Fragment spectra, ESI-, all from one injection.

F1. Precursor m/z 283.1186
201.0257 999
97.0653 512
Best ion formula, uncertain: C14H19O6-. A better scan would help confirm this. The spectrum may be mixed. Retention 1059 s. Energy setting: 30.

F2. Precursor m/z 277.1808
277.1819 999 C17H25O3- (precursor)
59.0140 910 C2H3O2-
75.0742 309
The ion is C17H25O3-. A better scan would help confirm this. The spectrum may be mixed. Retention 1061 s. Energy setting: 30.

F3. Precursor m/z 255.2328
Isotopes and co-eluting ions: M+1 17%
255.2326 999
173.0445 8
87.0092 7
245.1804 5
The ion is C16H31O2-. May be an in-source fragment. Retention 1059 s. Energy setting: 30.

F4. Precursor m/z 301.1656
59.0139 999 C2H3O2-
301.1653 452 C15H25O6- (precursor)
121.0296 425 C7H5O2-
246.9606 211
Best ion formula, uncertain: C15H25O6-. The spectrum may be mixed. Retention 1061 s. Energy setting: 30.

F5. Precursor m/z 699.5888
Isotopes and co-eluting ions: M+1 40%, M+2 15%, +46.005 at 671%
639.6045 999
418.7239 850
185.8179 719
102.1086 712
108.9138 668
Reads as inorganic or metal-containing ion. Retention 1060 s. Energy setting: 30.

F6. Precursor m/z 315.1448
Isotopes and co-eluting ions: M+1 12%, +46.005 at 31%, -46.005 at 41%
59.0138 999 C2H3O2-
315.1441 244 C15H23O7- (precursor)
87.0090 215 C3H3O3-
99.0451 176 C5H7O2-
187.8565 168
234.0055 164
213.8377 156
Best ion formula, uncertain: C15H23O7-. Retention 1060 s. Energy setting: 30.

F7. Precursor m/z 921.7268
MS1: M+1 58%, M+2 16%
847.6905 999 C47H96N2O8P- loss of C3H6O2
168.0430 585 C4H11NO4P-
848.6929 154
776.6203 34
122.9851 34
636.6067 22
295.2621 21
245.2049 21
405.6798 20
Tentatively the lipid SM 43:0;O4 (C48H99N2O8P, [M+CH3COO]-). Retention 1059 s. Energy setting: 30.

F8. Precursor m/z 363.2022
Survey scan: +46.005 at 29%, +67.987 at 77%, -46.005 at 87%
59.0139 999 C2H3O2-
113.0613 537 C6H9O2-
57.0346 505 C3H5O-
95.0832 362
Best ion formula, uncertain: C17H31O8-. Retention 1058 s. Energy setting: 30.

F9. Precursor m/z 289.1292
59.0138 999 C2H3O2-
60.0173 136
228.9765 108
289.1304 101 C13H21O7- (precursor)
110.0680 52
275.3402 47
77.0872 45
178.1407 42
104.9123 41
Best ion formula, uncertain: C13H21O7-. A better scan would help confirm this. The spectrum may be mixed. Retention 1059 s. Energy setting: 30.

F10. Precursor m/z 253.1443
209.1548 999 C13H21O2- loss of CO2
151.0772 461 C9H11O2-
224.0622 374
Likely formula C14H22O4 ([M-H]-, ion C14H21O4-). The spectrum may be mixed. Retention 1058 s. Energy setting: 30.
Ranked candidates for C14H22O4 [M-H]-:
  0.26 C=C1C(=O)OC(CCCCCCCC)C1C(=O)O
  0.04 4-methyl-2-octyl-5-oxo-2H-furan-3-carboxylic acid, CCCCCCCCC1OC(=O)C(C)=C1C(=O)O
  0.70 none of these

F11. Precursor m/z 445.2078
59.0139 999 C2H3O2-
212.2538 358
212.2284 288
Best ion formula, uncertain: C21H33O10-. A better scan would help confirm this. The spectrum may be mixed. Retention 1061 s. Energy setting: 30.

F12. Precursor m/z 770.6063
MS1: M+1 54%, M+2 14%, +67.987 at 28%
307.2639 999 C20H35O2-
309.2816 292
770.6083 157 C44H85NO7P- (precursor)
480.3460 103 C24H51NO6P-
688.7880 68
158.9774 54
Best ion formula, uncertain: C44H85NO7P-. Retention 1059 s. Energy setting: 30.

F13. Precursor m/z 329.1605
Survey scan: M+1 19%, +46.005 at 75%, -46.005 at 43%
59.0139 999 C2H3O2-
329.1599 692 C16H25O7- (precursor)
143.0724 329
147.9323 266
85.0294 247 C4H5O2-
Best ion formula, uncertain: C16H25O7-. Retention 1060 s. Energy setting: 30.

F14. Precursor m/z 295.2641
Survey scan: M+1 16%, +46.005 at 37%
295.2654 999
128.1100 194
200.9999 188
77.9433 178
The ion is C19H35O2-. May be an in-source fragment. Retention 1061 s. Energy setting: 30.

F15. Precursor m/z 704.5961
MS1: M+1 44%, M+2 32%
668.6214 999 C41H82NO5- loss of HCl
669.6260 155
383.3522 101 C24H47O3-
426.3912 86
492.2618 69
484.1409 63
689.8797 62
322.9954 60
276.7923 60
453.4149 59
Best ion formula, uncertain: C41H83ClNO5-. A better scan would help confirm this. Retention 1061 s. Energy setting: 30.

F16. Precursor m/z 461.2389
59.0136 999 C2H3O2-
113.0608 221 C6H9O2-
122.1455 181
305.7641 174
220.1599 165
181.9919 162
Best ion formula, uncertain: C22H37O10-. The spectrum may be mixed. Retention 1061 s. Energy setting: 30.

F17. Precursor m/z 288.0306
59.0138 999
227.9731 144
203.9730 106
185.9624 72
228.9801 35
Candidate ion formulas, none certain: C7H15NO7PS- (score 0.10, explains 86%). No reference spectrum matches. The spectrum may be mixed. Retention 1059 s. Energy setting: 30.

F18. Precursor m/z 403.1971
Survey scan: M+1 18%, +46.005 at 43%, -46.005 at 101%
59.0140 999 C2H3O2-
97.0665 205 C6H9O-
114.0713 185
331.1229 149
267.7868 147
Best ion formula, uncertain: C19H31O9-. Retention 1059 s. Energy setting: 30.

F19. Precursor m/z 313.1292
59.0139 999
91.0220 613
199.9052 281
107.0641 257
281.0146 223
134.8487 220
The ion is C15H21O7-. This ion alone may not settle the call. The spectrum may be mixed. Retention 1059 s. Energy setting: 30.

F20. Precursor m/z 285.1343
59.0139 999 C2H3O2-
121.0297 871 C7H5O2-
205.0221 385
267.1971 354
87.0090 318 C3H3O3-
101.1086 305
Best ion formula, uncertain: C14H21O6-. The spectrum may be mixed. Retention 1061 s. Energy setting: 30.

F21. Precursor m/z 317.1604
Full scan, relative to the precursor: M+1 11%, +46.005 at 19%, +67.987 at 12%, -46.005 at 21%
59.0138 999 C2H3O2-
99.0453 367 C5H7O2-
87.0084 284 C3H3O3-
317.1610 236 C15H25O7- (precursor)
235.9723 187
113.0613 186 C6H9O2-
234.9774 185
159.8826 158
127.0766 157 C7H11O2-
58.0348 123
Best ion formula, uncertain: C15H25O7-. Retention 1060 s. Energy setting: 30.

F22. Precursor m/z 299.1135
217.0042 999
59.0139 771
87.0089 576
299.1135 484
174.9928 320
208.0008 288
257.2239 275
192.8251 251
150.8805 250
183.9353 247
Best ion formula, uncertain: C14H19O7-. A better scan would help confirm this. The spectrum may be mixed. Retention 1059 s. Energy setting: 30.

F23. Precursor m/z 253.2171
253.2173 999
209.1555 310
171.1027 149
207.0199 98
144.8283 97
Likely formula C16H30O2 ([M-H]-, ion C16H29O2-). The spectrum may be mixed. Retention 1060 s. Energy setting: 30.

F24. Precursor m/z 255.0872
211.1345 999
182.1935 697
Best ion formula, uncertain: C12H15O6-. A better scan would help confirm this. The spectrum may be mixed. Retention 1061 s. Energy setting: 30.

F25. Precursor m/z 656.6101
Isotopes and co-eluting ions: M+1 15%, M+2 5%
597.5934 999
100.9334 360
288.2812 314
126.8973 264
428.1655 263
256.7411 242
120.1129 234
Reads as inorganic or metal-containing ion. Retention 1059 s. Energy setting: 30.

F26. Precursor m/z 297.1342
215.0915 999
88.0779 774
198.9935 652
Best ion formula, uncertain: C15H21O6-. A better scan would help confirm this. The spectrum may be mixed. Retention 1061 s. Energy setting: 30.

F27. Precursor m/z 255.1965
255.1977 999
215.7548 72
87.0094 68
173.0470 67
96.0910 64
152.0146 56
The ion is C15H27O3-. A better scan would help confirm this. The spectrum may be mixed. Retention 1062 s. Energy setting: 30.

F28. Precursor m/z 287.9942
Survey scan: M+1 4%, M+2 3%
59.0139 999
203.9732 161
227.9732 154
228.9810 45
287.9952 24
Losses from the precursor: C2H4O2 to 227.9732. Candidate ion formulas, none certain: C8H8N3O5P2- (score 0.65, explains 100%); C6H11NO8PS- (score 0.12, explains 95%). If right, neutral C8H9N3O5P2, [M-H]-. Assuming C8H8N3O5P2-: assigned ions: 227.9732 C6H4N3O3P2-, 203.9732 C4H4N3O3P2-, 59.0139 C2H3O2-. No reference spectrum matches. Retention 1060 s. Energy setting: 30.

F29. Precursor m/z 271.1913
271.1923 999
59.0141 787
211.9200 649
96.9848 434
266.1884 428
Best ion formula, uncertain: C15H27O4-. The spectrum may be mixed. Retention 1059 s. Energy setting: 30.

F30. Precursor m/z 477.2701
59.0139 999 C2H3O2-
97.0661 355 C6H9O-
57.0345 299 C3H5O-
269.7429 272
109.9254 234
Best ion formula, uncertain: C23H41O10-. This ion alone may not settle the call. The spectrum may be mixed. Retention 1060 s. Energy setting: 30.

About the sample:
Mass spectrometer: Thermo Orbitrap ID-X Tribrid
Study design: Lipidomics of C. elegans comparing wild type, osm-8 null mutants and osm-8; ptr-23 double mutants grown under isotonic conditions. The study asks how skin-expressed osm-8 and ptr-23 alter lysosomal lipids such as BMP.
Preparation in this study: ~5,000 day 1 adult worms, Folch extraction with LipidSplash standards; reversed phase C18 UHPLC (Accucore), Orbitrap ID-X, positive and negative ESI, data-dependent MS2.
Run type: pooled QC
Method: negative mode lipidomics, C18
Sample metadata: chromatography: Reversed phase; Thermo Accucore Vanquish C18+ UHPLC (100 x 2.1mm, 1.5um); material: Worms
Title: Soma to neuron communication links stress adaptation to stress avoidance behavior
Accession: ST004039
